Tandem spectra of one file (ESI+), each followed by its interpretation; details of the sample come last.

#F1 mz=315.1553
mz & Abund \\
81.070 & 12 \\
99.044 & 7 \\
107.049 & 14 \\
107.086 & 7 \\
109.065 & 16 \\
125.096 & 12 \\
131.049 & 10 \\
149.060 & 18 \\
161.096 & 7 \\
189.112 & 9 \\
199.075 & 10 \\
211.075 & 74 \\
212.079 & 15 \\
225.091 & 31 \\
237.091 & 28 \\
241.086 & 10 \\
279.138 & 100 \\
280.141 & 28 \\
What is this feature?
By mass alone: 109.065 C7H9O+, 107.086 C8H11+, 107.049 C7H7O+, 99.044 C5H7O2+, 81.070 C6H9+. It comes off at 3.1 min.

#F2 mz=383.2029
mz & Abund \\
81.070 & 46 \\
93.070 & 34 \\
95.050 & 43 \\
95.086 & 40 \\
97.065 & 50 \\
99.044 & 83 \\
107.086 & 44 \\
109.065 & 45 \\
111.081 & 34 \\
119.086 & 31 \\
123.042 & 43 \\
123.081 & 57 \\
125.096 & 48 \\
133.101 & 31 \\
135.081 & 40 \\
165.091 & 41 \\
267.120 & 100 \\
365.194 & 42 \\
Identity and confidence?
Ranked ion formulas (unconfirmed): C15H31N2O9+ (95% of fragment height); C18H32NaO7+ (100% of fragment height). Neutral losses: H2O to 365.194. By mass alone: 135.081 C9H11O+, 133.101 C10H13+, 119.086 C9H11+, 111.081 C7H11O+, 109.065 C7H9O+, 107.086 C8H11+, 99.044 C5H7O2+, 97.065 C6H9O+, 95.086 C7H11+, 95.050 C6H7O+, 93.070 C7H9+, 81.070 C6H9+. It comes off at 3.1 min.

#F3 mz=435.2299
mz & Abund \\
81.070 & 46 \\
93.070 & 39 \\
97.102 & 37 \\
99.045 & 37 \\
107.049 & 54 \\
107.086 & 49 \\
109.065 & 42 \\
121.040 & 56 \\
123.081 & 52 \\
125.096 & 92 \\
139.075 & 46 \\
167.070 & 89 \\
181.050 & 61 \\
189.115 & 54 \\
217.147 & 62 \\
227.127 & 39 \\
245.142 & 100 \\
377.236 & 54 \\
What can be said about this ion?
By mass alone: 109.065 C7H9O+, 107.086 C8H11+, 107.049 C7H7O+, 99.045 C5H7O2+, 97.102 C7H13+, 93.070 C7H9+, 81.070 C6H9+. It comes off at 3.2 min.

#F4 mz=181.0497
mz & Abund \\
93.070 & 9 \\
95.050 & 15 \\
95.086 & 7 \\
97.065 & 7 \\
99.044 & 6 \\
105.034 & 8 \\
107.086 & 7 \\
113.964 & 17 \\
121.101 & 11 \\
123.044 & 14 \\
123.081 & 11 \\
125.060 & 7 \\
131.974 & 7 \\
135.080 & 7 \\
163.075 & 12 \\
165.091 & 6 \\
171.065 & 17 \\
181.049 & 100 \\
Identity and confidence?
Composition C9H9O4+; not identified further. It comes off at 3.2 min.

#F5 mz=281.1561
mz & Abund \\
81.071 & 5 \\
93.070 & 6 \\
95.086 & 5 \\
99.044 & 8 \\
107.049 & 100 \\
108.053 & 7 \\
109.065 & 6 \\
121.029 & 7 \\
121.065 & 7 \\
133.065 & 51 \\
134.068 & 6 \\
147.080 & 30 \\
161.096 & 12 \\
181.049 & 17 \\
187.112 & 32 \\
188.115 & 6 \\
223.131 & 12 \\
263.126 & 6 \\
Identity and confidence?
Ranked ion formulas (unconfirmed): C16H25O2S+ (72% of fragment height). By mass alone: 121.065 C8H9O+, 109.065 C7H9O+, 107.049 C7H7O+, 99.044 C5H7O2+, 95.086 C7H11+, 93.070 C7H9+, 81.071 C6H9+. It comes off at 3.2 min.

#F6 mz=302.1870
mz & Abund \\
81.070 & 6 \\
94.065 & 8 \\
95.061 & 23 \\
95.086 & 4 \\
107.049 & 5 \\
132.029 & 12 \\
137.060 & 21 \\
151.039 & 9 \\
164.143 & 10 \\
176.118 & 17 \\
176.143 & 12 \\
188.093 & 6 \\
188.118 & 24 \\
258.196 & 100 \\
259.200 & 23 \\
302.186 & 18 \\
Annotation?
Ranked ion formulas (unconfirmed): C17H24N3O2+ (77% of fragment height). Top candidate: [M+H]+ of C17H23N3O2. Under C17H24N3O2+: peaks explained: 258.196 C16H24N3+, 188.118 C11H14N3+, 176.143 C12H18N+, 176.118 C10H14N3+, 164.143 C11H18N+, 137.060 C8H9O2+, 107.049 C7H7O+, 95.086 C7H11+, 95.061 C5H7N2+, 94.065 C6H8N+, 81.070 C6H9+. It comes off at 3.3 min.

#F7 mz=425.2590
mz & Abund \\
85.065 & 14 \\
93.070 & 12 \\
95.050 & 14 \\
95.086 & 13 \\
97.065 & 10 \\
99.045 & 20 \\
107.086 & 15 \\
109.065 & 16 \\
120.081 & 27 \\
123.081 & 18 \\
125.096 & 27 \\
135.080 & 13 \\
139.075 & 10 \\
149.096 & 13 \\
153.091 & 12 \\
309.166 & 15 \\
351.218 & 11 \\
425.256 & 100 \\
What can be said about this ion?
By mass alone: 135.080 C9H11O+, 120.081 C8H10N+, 109.065 C7H9O+, 107.086 C8H11+, 99.045 C5H7O2+, 97.065 C6H9O+, 95.086 C7H11+, 95.050 C6H7O+, 93.070 C7H9+, 85.065 C5H9O+. Often a marker: 120.081 (phenylalanine immonium); isomers are possible. It comes off at 3.2 min.

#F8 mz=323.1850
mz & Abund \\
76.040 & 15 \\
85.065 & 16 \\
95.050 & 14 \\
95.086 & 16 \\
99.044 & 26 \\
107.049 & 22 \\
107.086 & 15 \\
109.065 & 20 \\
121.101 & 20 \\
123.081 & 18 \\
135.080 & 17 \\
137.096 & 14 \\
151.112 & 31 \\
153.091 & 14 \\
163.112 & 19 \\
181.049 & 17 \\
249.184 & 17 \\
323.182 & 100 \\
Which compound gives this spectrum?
Neutral losses: C2H2O3 to 249.184. By mass alone: 121.101 C9H13+, 109.065 C7H9O+, 107.086 C8H11+, 107.049 C7H7O+, 99.044 C5H7O2+, 95.086 C7H11+, 95.050 C6H7O+, 85.065 C5H9O+, 76.040 C2H6NO2+. It comes off at 3.2 min.

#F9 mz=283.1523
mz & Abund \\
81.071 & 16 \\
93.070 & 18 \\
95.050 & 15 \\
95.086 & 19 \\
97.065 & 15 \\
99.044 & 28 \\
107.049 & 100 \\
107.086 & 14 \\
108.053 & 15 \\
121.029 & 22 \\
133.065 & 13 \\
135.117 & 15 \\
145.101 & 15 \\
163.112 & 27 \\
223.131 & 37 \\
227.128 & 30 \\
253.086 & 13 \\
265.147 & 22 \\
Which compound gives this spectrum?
Likely formula C15H22O5 ([M+H]+, ion C15H23O5+). It comes off at 3.2 min.
Fragment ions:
- 227.128 = C12H19O4+ (C3H4O lost)
- 163.112 = C11H15O+ (C4H8O4 lost)
- 145.101 = C11H13+ (C4H10O5 lost)
- 135.117 = C10H15+ (C5H8O5 lost)
- 133.065 = C9H9O+ (C6H14O4 lost)
- 121.029 = C7H5O2+ (C8H18O3 lost)
- 107.086 = C8H11+ (C7H12O5 lost)
- 107.049 = C7H7O+ (C8H16O4 lost)
- 99.044 = C5H7O2+ (C10H16O3 lost)
- 97.065 = C6H9O+ (C9H14O4 lost)
- 95.086 = C7H11+ (C8H12O5 lost)
- 95.050 = C6H7O+ (C9H16O4 lost)
- 93.070 = C7H9+ (C8H14O5 lost)
- 81.071 = C6H9+
Candidates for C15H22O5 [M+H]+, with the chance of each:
- artemisinin, CC1CCC2C(C)C(=O)OC3OC4(C)CCC1C32OO4 0.27
- (1-acetyloxy-5-hydroxy-2-methyl-2-adamantyl) acetate, CC(=O)OC12CC3CC(CC(O)(C3)C1)C2(C)OC(C)=O 0.04
- CC1CCC2C(C)C(=O)OC3OC(C)C4CC1C32OO4 0.03
- not listed 0.66

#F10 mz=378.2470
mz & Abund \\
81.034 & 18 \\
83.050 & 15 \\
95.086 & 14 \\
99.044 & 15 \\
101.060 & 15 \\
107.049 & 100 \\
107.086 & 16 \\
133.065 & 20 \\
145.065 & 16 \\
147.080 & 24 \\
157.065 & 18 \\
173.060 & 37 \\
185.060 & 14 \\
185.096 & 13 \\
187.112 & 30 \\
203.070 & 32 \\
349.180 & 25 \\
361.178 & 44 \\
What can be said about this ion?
Best ion formula, uncertain: C18H36NO7+. Another ion of the same compound would help confirm this. It comes off at 3.3 min.
Fragment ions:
- 203.070 = C12H11O3+ (C6H25NO4 lost)
- 187.112 = C13H15O+ (C5H21NO6 lost)
- 185.096 = C13H13O+ (C5H23NO6 lost)
- 185.060 = C12H9O2+ (C6H27NO5 lost)
- 173.060 = C11H9O2+
- 157.065 = C11H9O+
- 147.080 = C10H11O+
- 145.065 = C10H9O+
- 133.065 = C9H9O+
- 107.086 = C8H11+
- 107.049 = C7H7O+
- 101.060 = C5H9O2+
- 99.044 = C5H7O2+
- 95.086 = C7H11+
- 83.050 = C5H7O+
- 81.034 = C5H5O+

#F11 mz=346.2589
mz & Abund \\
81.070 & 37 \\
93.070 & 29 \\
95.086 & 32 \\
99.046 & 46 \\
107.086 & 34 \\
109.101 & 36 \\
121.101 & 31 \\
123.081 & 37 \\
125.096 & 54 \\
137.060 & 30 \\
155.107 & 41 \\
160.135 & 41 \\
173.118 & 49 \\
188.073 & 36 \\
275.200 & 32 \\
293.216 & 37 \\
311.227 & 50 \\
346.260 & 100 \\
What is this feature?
Best ion formula, uncertain: C18H36NO5+. This scan alone may not settle the call. It comes off at 3.3 min.
Fragment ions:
- 346.260 = precursor
- 275.200 = C18H27O2+ (H9NO3 lost)
- 173.118 = C9H17O3+ (C9H19NO2 lost)
- 155.107 = C9H15O2+ (C9H21NO3 lost)
- 137.060 = C8H9O2+
- 121.101 = C9H13+
- 109.101 = C8H13+
- 107.086 = C8H11+
- 95.086 = C7H11+
- 93.070 = C7H9+
- 81.070 = C6H9+

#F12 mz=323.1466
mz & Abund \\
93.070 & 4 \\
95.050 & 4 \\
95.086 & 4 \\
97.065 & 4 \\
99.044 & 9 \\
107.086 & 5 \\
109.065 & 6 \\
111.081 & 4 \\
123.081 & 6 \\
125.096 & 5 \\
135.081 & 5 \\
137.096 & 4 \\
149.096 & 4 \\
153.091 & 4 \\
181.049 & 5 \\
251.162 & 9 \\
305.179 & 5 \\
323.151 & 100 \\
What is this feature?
Ranked ion formulas (unconfirmed): C15H24NaO6+ (95% of fragment height). By mass alone: 149.096 C10H13O+, 137.096 C9H13O+, 135.081 C9H11O+, 111.081 C7H11O+, 109.065 C7H9O+, 107.086 C8H11+, 99.044 C5H7O2+, 97.065 C6H9O+, 95.086 C7H11+, 95.050 C6H7O+, 93.070 C7H9+. It comes off at 3.2 min.

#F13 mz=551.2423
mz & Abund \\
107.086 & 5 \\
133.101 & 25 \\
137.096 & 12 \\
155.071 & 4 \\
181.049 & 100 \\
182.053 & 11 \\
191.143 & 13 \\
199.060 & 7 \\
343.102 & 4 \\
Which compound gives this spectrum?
By mass alone: 137.096 C9H13O+, 133.101 C10H13+. It comes off at 3.3 min.

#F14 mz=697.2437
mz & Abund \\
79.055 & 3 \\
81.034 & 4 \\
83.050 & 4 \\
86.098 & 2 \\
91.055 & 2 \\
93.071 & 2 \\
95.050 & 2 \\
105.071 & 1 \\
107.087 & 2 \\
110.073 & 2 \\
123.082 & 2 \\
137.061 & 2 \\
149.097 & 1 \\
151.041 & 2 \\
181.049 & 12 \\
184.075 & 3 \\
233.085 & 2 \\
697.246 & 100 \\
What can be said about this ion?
By mass alone: 149.097 C10H13O+, 83.050 C5H7O+, 81.034 C5H5O+, 79.055 C6H7+. It comes off at 3.2 min.

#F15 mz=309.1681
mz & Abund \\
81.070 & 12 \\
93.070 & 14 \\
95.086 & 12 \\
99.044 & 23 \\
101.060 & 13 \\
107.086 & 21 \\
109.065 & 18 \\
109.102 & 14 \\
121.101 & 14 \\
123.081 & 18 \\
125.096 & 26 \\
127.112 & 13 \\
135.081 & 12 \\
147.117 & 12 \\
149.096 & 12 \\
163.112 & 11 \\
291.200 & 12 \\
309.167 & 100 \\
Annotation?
Ranked ion formulas (unconfirmed): C17H25O5+ (91% of fragment height). Neutral losses: C6H10O4 to 163.112. By mass alone: 147.117 C11H15+, 135.081 C9H11O+, 127.112 C8H15O+, 121.101 C9H13+, 109.102 C8H13+, 109.065 C7H9O+, 107.086 C8H11+, 101.060 C5H9O2+, 99.044 C5H7O2+, 95.086 C7H11+, 93.070 C7H9+, 81.070 C6H9+. It comes off at 3.2 min.

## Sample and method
Sample origin: Homo sapiens
Instrument: Q Exactive
Preparation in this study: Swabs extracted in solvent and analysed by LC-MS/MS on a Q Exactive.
Material: skin swab
Area: right
Data set: MS Group 3 through 3
Tags: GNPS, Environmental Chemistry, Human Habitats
